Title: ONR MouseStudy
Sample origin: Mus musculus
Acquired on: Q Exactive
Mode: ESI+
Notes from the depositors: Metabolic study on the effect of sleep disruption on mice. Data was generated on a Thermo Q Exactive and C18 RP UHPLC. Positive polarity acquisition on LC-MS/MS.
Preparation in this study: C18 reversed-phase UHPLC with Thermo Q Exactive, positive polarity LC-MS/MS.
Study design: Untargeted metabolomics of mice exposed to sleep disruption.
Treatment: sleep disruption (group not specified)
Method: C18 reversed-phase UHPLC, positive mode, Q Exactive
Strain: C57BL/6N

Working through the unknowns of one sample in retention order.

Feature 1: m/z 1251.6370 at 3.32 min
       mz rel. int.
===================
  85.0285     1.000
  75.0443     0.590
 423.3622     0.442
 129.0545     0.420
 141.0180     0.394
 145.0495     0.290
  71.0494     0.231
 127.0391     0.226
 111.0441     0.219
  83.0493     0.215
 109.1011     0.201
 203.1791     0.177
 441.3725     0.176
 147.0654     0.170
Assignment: Tentatively CC1OC(OC2C(OC3C(OC4C(O)C(C(=O)O)OC(OC5CCC6(C)C(CCC7(C)C6CC=C6C8CC(C)(C)CCC8(CO)C(O)CC67C)C5(C)C)C4OC4OC(CO)C(O)C(O)C4O)OC(CO)C(O)C3O)OC(C)C(O)C2O)C(O)C(O)C1O or a related isomer (C60H98O27, [M+H]+). Estimated probability 0.51.
Peak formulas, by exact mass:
- 441.3725 = C30H49O2+
- 423.3622 = C30H47O+
- 203.1791 = C15H23+
- 147.0654 = C6H11O4+
- 145.0495 = C6H9O4+
- 141.0180 = C6H5O4+
- 129.0545 = C6H9O3+
- 127.0391 = C6H7O3+
- 111.0441 = C6H7O2+
- 109.1011 = C8H13+
- 85.0285 = C4H5O2+
- 83.0493 = C5H7O+
- 75.0443 = C3H7O2+
- 71.0494 = C4H7O+

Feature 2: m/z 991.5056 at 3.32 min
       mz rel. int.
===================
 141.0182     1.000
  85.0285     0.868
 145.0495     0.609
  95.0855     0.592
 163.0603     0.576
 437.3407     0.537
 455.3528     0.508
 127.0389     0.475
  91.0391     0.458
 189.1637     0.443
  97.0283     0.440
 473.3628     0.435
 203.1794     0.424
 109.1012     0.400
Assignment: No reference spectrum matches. No formula scored well. Small ions: 127.0389 C6H7O3+, 109.1012 C8H13+, 97.0283 C5H5O2+, 95.0855 C7H11+, 91.0391 C3H7O3+, 85.0285 C4H5O2+.

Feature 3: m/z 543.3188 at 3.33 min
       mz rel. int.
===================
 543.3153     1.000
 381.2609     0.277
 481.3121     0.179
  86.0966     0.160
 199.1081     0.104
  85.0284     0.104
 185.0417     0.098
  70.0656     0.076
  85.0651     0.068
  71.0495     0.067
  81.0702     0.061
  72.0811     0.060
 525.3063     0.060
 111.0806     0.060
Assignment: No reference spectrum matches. No formula scored well. Small ions: 111.0806 C7H11O+, 86.0966 C5H12N+, 85.0651 C5H9O+, 85.0284 C4H5O2+, 81.0702 C6H9+, 72.0811 C4H10N+, 71.0495 C4H7O+, 70.0656 C4H8N+.

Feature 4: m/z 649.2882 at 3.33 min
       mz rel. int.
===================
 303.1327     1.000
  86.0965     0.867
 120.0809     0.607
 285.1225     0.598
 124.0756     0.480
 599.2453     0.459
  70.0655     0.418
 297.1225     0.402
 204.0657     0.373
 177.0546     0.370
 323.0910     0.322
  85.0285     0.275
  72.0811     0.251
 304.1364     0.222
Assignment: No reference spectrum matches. No formula scored well. Small ions: 124.0756 C7H10NO+, 120.0809 C8H10N+, 86.0965 C5H12N+, 85.0285 C4H5O2+, 72.0811 C4H10N+, 70.0655 C4H8N+.

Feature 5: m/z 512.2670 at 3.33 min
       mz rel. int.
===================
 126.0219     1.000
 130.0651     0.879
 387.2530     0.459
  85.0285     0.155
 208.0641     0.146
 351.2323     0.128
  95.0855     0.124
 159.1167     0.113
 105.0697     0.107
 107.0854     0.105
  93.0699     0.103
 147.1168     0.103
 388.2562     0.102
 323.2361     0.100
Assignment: Ion C26H42NO7S+, likely [M+H]+ of C26H41NO7S; structure open. Estimated probability 0.88.
Peak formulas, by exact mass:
- 387.2530 = C24H35O4+
- 351.2323 = C24H31O2+
- 323.2361 = C23H31O+
- 208.0641 = C7H14NO4S+
- 159.1167 = C12H15+
- 147.1168 = C11H15+
- 130.0651 = C9H8N+
- 126.0219 = C2H8NO3S+
- 107.0854 = C8H11+
- 105.0697 = C8H9+
- 95.0855 = C7H11+
- 93.0699 = C7H9+
- 85.0285 = C4H5O2+

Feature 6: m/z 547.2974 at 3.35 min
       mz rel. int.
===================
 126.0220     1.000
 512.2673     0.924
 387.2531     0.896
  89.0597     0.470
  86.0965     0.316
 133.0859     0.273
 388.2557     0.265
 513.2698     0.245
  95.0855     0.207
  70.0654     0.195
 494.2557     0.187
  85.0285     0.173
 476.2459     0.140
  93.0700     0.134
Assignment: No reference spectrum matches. No formula scored well. Small ions: 133.0859 C6H13O3+, 95.0855 C7H11+, 93.0700 C7H9+, 89.0597 C4H9O2+, 86.0965 C5H12N+, 85.0285 C4H5O2+, 70.0654 C4H8N+.

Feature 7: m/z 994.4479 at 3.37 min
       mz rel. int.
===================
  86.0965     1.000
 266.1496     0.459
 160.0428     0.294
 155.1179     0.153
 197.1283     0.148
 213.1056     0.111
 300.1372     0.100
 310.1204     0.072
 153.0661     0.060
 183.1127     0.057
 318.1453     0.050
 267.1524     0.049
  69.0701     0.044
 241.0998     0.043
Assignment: Tentatively Atosiban, CCOc1ccc(CC2NC(=O)CCSSCC(C(=O)N3CCCC3C(=O)NC(CCCN)C(=O)NCC(N)=O)NC(=O)C(CC(N)=O)NC(=O)C(C(C)O)NC(=O)C(C(C)CC)NC2=O)cc1 or a related isomer (C43H67N11O12S2, [M+H]+). Likely class: Polypeptides. Estimated probability 0.56.
Peak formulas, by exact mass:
- 160.0428 = C6H10NO2S+
- 155.1179 = C8H15N2O+
- 153.0661 = C7H9N2O2+
- 86.0965 = C5H12N+
- 69.0701 = C5H9+
Structure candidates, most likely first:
- 0.56 Atosiban, CCOc1ccc(CC2NC(=O)CCSSCC(C(=O)N3CCCC3C(=O)NC(CCCN)C(=O)NCC(N)=O)NC(=O)C(CC(N)=O)NC(=O)C(C(C)O)NC(=O)C(C(C)CC)NC2=O)cc1 as [M+H]+
- 0.04 CCOc1ccc(CC2NC(=O)CCSSCC(C(=O)N3CCCC3C(=O)NC(CCCN)C(=O)NCC(N)=O)N3C(=O)CC(NC(=O)C(C(C)O)NC(=O)C(C(C)CC)NC2=O)C3=O)cc1 as [M+NH4]+
- 0.03 CCOc1ccc(CC2NC(=O)CCSSCC(C(=O)N3CCCC3C(=O)NC(CCCN)C(=O)NCC(N)=O)NC(=O)C(CC(N)=O)NC(=O)C(C(C)O)NC(=O)C(CC(C)C)NC2=O)cc1 as [M+H]+
- 0.37 none of these

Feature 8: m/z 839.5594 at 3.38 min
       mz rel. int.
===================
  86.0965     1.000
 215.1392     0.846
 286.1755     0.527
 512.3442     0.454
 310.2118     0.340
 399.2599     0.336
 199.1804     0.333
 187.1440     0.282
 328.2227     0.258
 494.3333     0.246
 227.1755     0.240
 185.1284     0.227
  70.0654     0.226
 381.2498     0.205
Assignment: Ion formula probably C41H75N8O10+. Estimated probability 0.52.
Peak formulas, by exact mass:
- 310.2118 = C16H28N3O3+
- 286.1755 = C13H24N3O4+
- 227.1755 = C12H23N2O2+
- 215.1392 = C10H19N2O3+
- 199.1804 = C11H23N2O+
- 187.1440 = C9H19N2O2+
- 185.1284 = C9H17N2O2+
- 86.0965 = C5H12N+
- 70.0654 = C4H8N+

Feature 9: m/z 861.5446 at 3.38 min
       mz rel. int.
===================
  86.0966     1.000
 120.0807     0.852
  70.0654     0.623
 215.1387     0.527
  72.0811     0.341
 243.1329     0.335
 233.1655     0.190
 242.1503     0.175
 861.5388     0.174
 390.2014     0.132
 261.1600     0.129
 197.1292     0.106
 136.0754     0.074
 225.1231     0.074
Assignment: Ion formula probably C41H74N8NaO10+. This ion alone may not settle the call. Estimated probability 0.59.
Peak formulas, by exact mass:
- 861.5388 = C41H74N8NaO10+ precursor
- 233.1655 = C14H21N2O+
- 225.1231 = C11H17N2O3+
- 215.1387 = C10H19N2O3+
- 136.0754 = C8H10NO+
- 120.0807 = C8H10N+
- 86.0966 = C5H12N+
- 72.0811 = C4H10N+
- 70.0654 = C4H8N+

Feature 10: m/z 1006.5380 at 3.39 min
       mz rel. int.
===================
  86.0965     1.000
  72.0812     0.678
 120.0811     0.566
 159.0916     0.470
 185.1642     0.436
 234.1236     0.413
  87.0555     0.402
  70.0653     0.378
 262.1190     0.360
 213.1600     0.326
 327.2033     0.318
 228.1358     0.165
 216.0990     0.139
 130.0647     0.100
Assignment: Ion formula probably C47H76N9O15+. A better scan would help confirm this. Estimated probability 0.61.
Peak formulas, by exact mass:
- 262.1190 = C13H16N3O3+
- 234.1236 = C12H16N3O2+
- 216.0990 = C9H10N7+
- 213.1600 = C11H21N2O2+
- 185.1642 = C10H21N2O+
- 159.0916 = C10H11N2+
- 130.0647 = C9H8N+
- 120.0811 = C8H10N+
- 87.0555 = C3H7N2O+
- 86.0965 = C5H12N+
- 72.0812 = C4H10N+
- 70.0653 = C4H8N+

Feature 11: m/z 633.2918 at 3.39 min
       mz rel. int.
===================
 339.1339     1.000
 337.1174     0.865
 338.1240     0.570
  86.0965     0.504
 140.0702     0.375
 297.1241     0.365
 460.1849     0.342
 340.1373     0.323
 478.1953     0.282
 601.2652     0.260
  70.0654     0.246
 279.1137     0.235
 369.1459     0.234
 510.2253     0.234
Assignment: Likely C=CC1=C(C)C(Cc2[nH]c(C3c4[nH]c(CC5NC(=O)C(C)=C5CCO)c(C)c4C(=O)C3C(=O)OC)c(CCC(=O)O)c2C)NC1=O (C34H40N4O8, [M+H]+). Estimated probability 0.71.
Peak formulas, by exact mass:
- 601.2652 = C33H37N4O7+ loss of CH4O
- 478.1953 = C26H28N3O6+
- 460.1849 = C26H26N3O5+
- 369.1459 = C20H21N2O5+
- 339.1339 = C19H19N2O4+
- 338.1240 = C16H20NO7+
- 337.1174 = C19H17N2O4+
- 297.1241 = C17H17N2O3+
- 279.1137 = C17H15N2O2+
- 140.0702 = C7H10NO2+
- 86.0965 = C5H12N+
- 70.0654 = C4H8N+
Structure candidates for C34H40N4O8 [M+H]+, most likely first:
- 0.71 C=CC1=C(C)C(Cc2[nH]c(C3c4[nH]c(CC5NC(=O)C(C)=C5CCO)c(C)c4C(=O)C3C(=O)OC)c(CCC(=O)O)c2C)NC1=O
- 0.29 none of these

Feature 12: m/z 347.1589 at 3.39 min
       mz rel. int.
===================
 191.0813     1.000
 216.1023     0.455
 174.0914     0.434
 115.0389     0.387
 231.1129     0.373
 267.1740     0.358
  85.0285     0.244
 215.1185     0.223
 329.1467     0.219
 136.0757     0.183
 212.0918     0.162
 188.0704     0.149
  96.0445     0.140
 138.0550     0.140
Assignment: Ion formula probably C18H23N2O5+. Estimated probability 0.75.
Peak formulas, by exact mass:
- 231.1129 = C13H15N2O2+
- 216.1023 = C13H14NO2+
- 215.1185 = C13H15N2O+
- 212.0918 = C10H14NO4+
- 191.0813 = C10H11N2O2+
- 188.0704 = C11H10NO2+
- 174.0914 = C11H12NO+
- 138.0550 = C7H8NO2+
- 136.0757 = C8H10NO+
- 115.0389 = C5H7O3+
- 96.0445 = C5H6NO+
- 85.0285 = C4H5O2+

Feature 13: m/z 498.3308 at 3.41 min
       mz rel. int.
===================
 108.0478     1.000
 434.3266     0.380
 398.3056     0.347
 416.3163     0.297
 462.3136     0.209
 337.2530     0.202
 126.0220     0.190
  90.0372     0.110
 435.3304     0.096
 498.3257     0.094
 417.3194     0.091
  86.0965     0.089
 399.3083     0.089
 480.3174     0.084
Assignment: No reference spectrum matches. No formula scored well. Small ions: 86.0965 C5H12N+.

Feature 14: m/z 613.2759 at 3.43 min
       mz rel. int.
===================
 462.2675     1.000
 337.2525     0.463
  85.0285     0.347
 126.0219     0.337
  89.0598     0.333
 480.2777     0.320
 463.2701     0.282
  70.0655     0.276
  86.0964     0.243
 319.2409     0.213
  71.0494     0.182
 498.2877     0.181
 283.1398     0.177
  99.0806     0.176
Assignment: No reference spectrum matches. No formula scored well. Small ions: 99.0806 C6H11O+, 89.0598 C4H9O2+, 86.0964 C5H12N+, 85.0285 C4H5O2+, 71.0494 C4H7O+, 70.0655 C4H8N+.

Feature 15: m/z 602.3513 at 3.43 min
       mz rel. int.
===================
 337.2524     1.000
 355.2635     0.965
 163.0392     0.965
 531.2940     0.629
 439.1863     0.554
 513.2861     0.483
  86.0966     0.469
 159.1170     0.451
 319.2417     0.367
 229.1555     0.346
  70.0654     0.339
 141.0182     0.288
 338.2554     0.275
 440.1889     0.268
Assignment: The ion is C30H52NO11+. Likely class: Steroids and steroid derivatives. Estimated probability 1.00.
Peak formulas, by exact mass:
- 531.2940 = C30H43O8+ loss of H9NO3
- 513.2861 = C30H41O7+ loss of H11NO4
- 319.2417 = C24H31+
- 163.0392 = C9H7O3+
- 159.1170 = C12H15+
- 141.0182 = C6H5O4+
